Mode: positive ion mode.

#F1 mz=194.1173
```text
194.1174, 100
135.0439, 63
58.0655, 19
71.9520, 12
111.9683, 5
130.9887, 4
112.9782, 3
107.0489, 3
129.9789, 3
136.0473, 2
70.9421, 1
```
Ion C11H16NO2+, likely [M]+ of C11H16NO2; structure open. It comes off at 3.7 min.
Peak assignments: m/z 194.1174 C11H16NO2+ precursor | m/z 135.0439 C8H7O2+ (C3H9N lost) | m/z 107.0489 C7H7O+ (C4H9NO lost) | m/z 58.0655 C3H8N+ (C8H8O2 lost)
Chance of each structure for C11H16NO2 [M]+: (4-carboxyphenyl)methyl-trimethylazanium, C[N+](C)(C)Cc1ccc(C(=O)O)cc1 48% | (3-carboxyphenyl)methyl-trimethylazanium, C[N+](C)(C)Cc1cccc(C(=O)O)c1 3% | other 49%

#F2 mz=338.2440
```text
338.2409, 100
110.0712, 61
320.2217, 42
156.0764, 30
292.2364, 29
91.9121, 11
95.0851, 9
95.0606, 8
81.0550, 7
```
Low-mass fragments fit 156.0764 C6H10N3O2+, 110.0712 C5H8N3+, 95.0851 C7H11+, 95.0606 C5H7N2+. It comes off at 3.7 min.

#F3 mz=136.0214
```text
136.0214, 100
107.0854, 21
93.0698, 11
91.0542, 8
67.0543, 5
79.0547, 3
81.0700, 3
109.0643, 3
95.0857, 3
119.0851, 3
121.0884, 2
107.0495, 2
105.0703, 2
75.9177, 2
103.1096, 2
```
Not annotated. It comes off at 3.7 min.

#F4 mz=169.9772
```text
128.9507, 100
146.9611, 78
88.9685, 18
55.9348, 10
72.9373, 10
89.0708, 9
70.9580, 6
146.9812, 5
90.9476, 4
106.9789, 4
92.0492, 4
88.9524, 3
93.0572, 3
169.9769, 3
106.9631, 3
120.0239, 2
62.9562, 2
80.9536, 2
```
Likely inorganic or metal-containing ion. It comes off at 3.8 min.

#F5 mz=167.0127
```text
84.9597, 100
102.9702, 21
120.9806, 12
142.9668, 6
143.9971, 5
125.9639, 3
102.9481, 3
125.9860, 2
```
Likely inorganic or metal-containing ion. It comes off at 3.8 min.

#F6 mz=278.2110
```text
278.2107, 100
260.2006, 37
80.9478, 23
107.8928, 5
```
Ion C17H28NO2+, likely [M+H]+ of C17H27NO2; structure open. It comes off at 3.8 min.
Peak assignments: m/z 278.2107 C17H28NO2+ precursor | m/z 260.2006 C17H26NO+ (H2O lost)
Chance of each structure for C17H27NO2 [M+H]+: CC1CC(O)C23CC4CN(C)CCC4C2C(=O)CC3C1 11% | CC1CC2CC(=O)C3CCCN4CCCCC23C4(O)C1 4% | other 85%

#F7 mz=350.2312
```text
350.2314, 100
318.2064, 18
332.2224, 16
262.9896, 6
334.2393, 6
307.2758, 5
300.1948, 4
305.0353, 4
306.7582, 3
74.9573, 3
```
Best ion formula, uncertain: C20H32NO4+. It comes off at 3.8 min.
Peak assignments: m/z 350.2314 C20H32NO4+ precursor | m/z 332.2224 C20H30NO3+ (H2O lost) | m/z 318.2064 C19H28NO3+ (CH4O lost) | m/z 300.1948 C19H26NO2+ (CH6O2 lost)

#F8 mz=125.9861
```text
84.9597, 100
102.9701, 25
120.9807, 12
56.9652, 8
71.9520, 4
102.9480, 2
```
Likely calcium adduct ion: CaC3H4NO2+. It comes off at 3.9 min.

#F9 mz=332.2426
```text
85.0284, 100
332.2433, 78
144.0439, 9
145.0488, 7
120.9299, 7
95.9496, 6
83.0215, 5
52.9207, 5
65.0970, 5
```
Best ion formula, uncertain: C17H34NO5+. It comes off at 3.9 min.
Peak assignments: m/z 332.2433 C17H34NO5+ precursor | m/z 145.0488 C6H9O4+ (C11H25NO lost) | m/z 85.0284 C4H5O2+

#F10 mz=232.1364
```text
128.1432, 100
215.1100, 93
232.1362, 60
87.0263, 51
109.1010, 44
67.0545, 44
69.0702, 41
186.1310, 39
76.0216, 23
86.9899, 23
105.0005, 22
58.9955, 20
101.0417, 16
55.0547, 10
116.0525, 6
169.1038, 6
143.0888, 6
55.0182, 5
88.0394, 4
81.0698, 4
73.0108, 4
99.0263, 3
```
Likely 2-heptyl-1,3-thiazolidine-4-carboxylic acid, CCCCCCCC1NC(C(=O)O)CS1 (C11H21NO2S, [M+H]+). Class: Carboxylic acids and derivatives. It comes off at 3.9 min.
Peak assignments: m/z 232.1362 C11H22NO2S+ precursor | m/z 215.1100 C11H19O2S+ (NH3 lost) | m/z 186.1310 C10H20NS+ (CH2O2 lost) | m/z 169.1038 C10H17S+ (CH5NO2 lost) | m/z 143.0888 C8H15S+ (C3H7NO2 lost) | m/z 128.1432 C8H18N+ (C3H4O2S lost) | m/z 116.0525 C5H10NS+ (C6H12O2 lost) | m/z 109.1010 C8H13+ (C3H9NO2S lost) | m/z 105.0005 C3H5O2S+ (C8H17N lost) | m/z 101.0417 C5H9S+ (C6H13NO2 lost) | m/z 88.0394 C3H6NO2+ (C8H16S lost) | m/z 87.0263 C4H7S+ (C7H15NO2 lost) | m/z 86.9899 C3H3OS+ (C8H19NO lost) | m/z 76.0216 C2H6NS+ (C9H16O2 lost) | m/z 69.0702 C5H9+ (C6H13NO2S lost) | m/z 67.0545 C5H7+ (C6H15NO2S lost) | m/z 58.9955 C2H3S+ (C9H19NO2 lost) | m/z 55.0547 C4H7+ (C7H15NO2S lost) | m/z 55.0182 C3H3O+ (C8H19NOS lost)
Chance of each structure for C11H21NO2S [M+H]+: 2-heptyl-1,3-thiazolidine-4-carboxylic acid, CCCCCCCC1NC(C(=O)O)CS1 71% | 2-heptan-3-yl-1,3-thiazolidine-4-carboxylic acid, CCCCC(CC)C1NC(C(=O)O)CS1 3% | other 26%

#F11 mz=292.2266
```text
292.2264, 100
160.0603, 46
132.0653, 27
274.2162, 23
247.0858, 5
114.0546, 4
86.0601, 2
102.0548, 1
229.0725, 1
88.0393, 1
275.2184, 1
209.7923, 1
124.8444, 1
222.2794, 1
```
Best ion formula, uncertain: C18H30NO2+. It comes off at 4.0 min.

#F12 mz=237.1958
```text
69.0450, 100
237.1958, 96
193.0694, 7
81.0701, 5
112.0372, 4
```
Ion C14H25N2O+, likely [M+H]+ of C14H24N2O; structure open. It comes off at 4.0 min.
Peak assignments: m/z 237.1958 C14H25N2O+ precursor | m/z 81.0701 C6H9+ (C8H16N2O lost) | m/z 69.0450 C3H5N2+ (C11H20O lost)
Chance of each structure for C14H24N2O [M+H]+: 2-imidazol-1-yl-4-(2-methylbutan-2-yl)cyclohexan-1-ol, CCC(C)(C)C1CCC(O)C(n2ccnc2)C1 7% | 3-imidazol-1-yl-4-(2-methylbutan-2-yl)cyclohexan-1-ol, CCC(C)(C)C1CCC(O)CC1n1ccnc1 4% | 4-imidazol-1-yl-2,2,6,6-tetramethylhept-4-en-3-ol, CC(C)(C)C=C(C(O)C(C)(C)C)n1ccnc1 3% | other 86%

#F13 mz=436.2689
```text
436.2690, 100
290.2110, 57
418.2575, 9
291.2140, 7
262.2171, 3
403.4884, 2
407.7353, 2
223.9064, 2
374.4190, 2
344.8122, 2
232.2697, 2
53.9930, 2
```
Ion formula C24H38NO6+; adduct and structure open. A better scan would help confirm this. It comes off at 4.0 min.
Peak assignments: m/z 436.2690 C24H38NO6+ precursor | m/z 418.2575 C24H36NO5+ (H2O lost) | m/z 290.2110 C18H28NO2+ (C6H10O4 lost) | m/z 262.2171 C17H28NO+ (C7H10O5 lost)

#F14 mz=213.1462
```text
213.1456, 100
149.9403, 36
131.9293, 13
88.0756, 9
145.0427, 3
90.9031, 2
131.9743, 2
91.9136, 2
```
Likely inorganic or metal-containing ion. It comes off at 4.0 min.

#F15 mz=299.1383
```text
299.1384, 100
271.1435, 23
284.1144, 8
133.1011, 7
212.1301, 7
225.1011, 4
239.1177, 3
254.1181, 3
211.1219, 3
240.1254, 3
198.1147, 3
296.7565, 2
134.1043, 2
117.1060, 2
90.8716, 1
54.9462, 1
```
Ion C17H19N2O3+, likely [M+H]+ of C17H18N2O3; structure open. A better scan would help confirm this. It comes off at 4.0 min.
Peak assignments: m/z 299.1384 C17H19N2O3+ precursor | m/z 284.1144 C16H16N2O3+• | m/z 271.1435 C16H19N2O2+ (CO lost) | m/z 254.1181 C16H16NO2+ (CH3NO lost) | m/z 240.1254 C15H16N2O+• | m/z 239.1177 C15H15N2O+ (C2H4O2 lost) | m/z 225.1011 C14H13N2O+ (C3H6O2 lost) | m/z 212.1301 C14H16N2+• | m/z 211.1219 C14H15N2+ (C3H4O3 lost) | m/z 198.1147 C13H14N2+• | m/z 133.1011 C10H13+ (C7H6N2O3 lost)

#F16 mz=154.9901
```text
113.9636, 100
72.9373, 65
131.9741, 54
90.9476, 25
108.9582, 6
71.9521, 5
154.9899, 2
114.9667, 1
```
Likely inorganic or metal-containing ion. It comes off at 4.1 min.

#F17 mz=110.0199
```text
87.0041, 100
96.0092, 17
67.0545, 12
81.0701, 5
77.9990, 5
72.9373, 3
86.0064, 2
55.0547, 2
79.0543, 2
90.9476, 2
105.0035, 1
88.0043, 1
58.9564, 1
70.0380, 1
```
No annotation. It comes off at 4.1 min.

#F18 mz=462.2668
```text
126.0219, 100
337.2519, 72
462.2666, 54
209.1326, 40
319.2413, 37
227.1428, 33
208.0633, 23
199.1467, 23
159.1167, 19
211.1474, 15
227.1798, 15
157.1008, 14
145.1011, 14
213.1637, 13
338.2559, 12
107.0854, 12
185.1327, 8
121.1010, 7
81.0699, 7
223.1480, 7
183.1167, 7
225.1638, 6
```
Best ion formula, uncertain: C26H40NO4S+. It comes off at 4.1 min.
Peak assignments: m/z 462.2666 C26H40NO4S+ precursor | m/z 337.2519 C24H33O+ (C2H7NO3S lost) | m/z 319.2413 C24H31+ (C2H9NO4S lost) | m/z 227.1798 C17H23+ | m/z 227.1428 C16H19O+ | m/z 225.1638 C17H21+ | m/z 223.1480 C17H19+ | m/z 213.1637 C16H21+ | m/z 211.1474 C16H19+ | m/z 209.1326 C16H17+ | m/z 208.0633 C7H14NO4S+ | m/z 185.1327 C14H17+ | m/z 183.1167 C14H15+ | m/z 159.1167 C12H15+ | m/z 157.1008 C12H13+ | m/z 145.1011 C11H13+ | m/z 126.0219 C2H8NO3S+ | m/z 121.1010 C9H13+ | m/z 107.0854 C8H11+ | m/z 81.0699 C6H9+

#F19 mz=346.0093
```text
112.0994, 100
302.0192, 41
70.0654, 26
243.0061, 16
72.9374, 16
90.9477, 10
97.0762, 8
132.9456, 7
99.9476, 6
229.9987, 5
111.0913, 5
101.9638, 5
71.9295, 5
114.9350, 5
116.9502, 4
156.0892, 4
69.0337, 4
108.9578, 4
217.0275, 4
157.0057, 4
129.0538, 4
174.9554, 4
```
Precursor loses CO2 to 302.0192. Low-mass fragments fit 111.0913 C6H11N2+, 97.0762 C5H9N2+, 70.0654 C4H8N+. It comes off at 4.1 min.

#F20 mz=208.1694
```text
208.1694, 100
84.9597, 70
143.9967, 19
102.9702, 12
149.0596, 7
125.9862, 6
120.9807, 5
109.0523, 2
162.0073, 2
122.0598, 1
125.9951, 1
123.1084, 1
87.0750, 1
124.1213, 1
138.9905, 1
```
Best ion formula, uncertain: C13H22NO+. A better scan would help confirm this. Some main peaks are unassigned, so the spectrum may be mixed. It comes off at 4.2 min.

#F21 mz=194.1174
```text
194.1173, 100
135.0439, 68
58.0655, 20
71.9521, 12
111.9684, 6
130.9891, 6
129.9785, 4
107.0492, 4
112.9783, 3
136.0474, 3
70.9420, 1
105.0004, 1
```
Ion C11H16NO2+, likely [M]+ of C11H16NO2; structure open. It comes off at 4.2 min.
Peak assignments: m/z 194.1173 C11H16NO2+ precursor | m/z 135.0439 C8H7O2+ (C3H9N lost) | m/z 107.0492 C7H7O+ (C4H9NO lost) | m/z 58.0655 C3H8N+ (C8H8O2 lost)
Chance of each structure for C11H16NO2 [M]+: (4-carboxyphenyl)methyl-trimethylazanium, C[N+](C)(C)Cc1ccc(C(=O)O)cc1 48% | (3-carboxyphenyl)methyl-trimethylazanium, C[N+](C)(C)Cc1cccc(C(=O)O)c1 3% | other 49%

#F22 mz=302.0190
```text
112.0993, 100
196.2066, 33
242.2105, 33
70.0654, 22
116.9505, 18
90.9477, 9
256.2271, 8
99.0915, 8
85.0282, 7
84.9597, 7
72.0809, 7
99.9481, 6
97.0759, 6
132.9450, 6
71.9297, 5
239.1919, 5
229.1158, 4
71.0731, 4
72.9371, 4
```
Low-mass fragments fit 99.0915 C5H11N2+, 97.0759 C5H9N2+, 85.0282 C4H5O2+, 72.0809 C4H10N+, 70.0654 C4H8N+. It comes off at 4.2 min.

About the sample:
Species: Homo sapiens
MS platform: Q Exactive
Method: C18 positive mode Q Exactive
Clinical group: sleep deprivation
Extract: methanol-water (4:1)
Time: Visit1
Material: blood plasma
Sampling clock time: 11:15
Project: ONR Primary - Human-Plasma
Tags: GNPS, metabolomics, sleep, humans
Accession: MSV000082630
